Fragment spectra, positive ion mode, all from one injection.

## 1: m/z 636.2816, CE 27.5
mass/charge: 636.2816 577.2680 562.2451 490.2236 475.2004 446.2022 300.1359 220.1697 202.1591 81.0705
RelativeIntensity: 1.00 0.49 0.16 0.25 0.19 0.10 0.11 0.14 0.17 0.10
assignment: [precursor] [C34H35N5O4+•] [C33H32N5O4+ loss of C3H6O2] - - - [C18H20O4+•] [C14H22NO+] [C14H20N+] [C6H9+]
Assignment: Best ion formula, uncertain: C36H38N5O6+.

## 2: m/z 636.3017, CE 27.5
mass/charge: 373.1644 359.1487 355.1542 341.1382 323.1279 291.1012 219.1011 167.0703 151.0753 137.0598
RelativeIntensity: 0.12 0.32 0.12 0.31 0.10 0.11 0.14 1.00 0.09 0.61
assignment: [C21H25O6+] [C20H23O6+] [C21H23O5+] [C20H21O5+] [C20H19O4+] [C19H15O3+] [C13H15O3+] [C9H11O3+] [C9H11O2+] [C8H9O2+]
Assignment: Best ion formula, uncertain: C32H46NO12+.

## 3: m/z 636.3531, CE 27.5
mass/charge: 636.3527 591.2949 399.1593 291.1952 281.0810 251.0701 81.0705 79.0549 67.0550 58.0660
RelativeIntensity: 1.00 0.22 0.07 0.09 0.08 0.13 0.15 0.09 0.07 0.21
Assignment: Losses from the precursor: C2H7N to 591.2949. No formula scored well. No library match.

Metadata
Species named by the depositors: Rostellularia procumbens
Instrument: Q Exactive
Project: Reference metabolome of Rostellularia procumbens, several tissues, redundant spectra removed
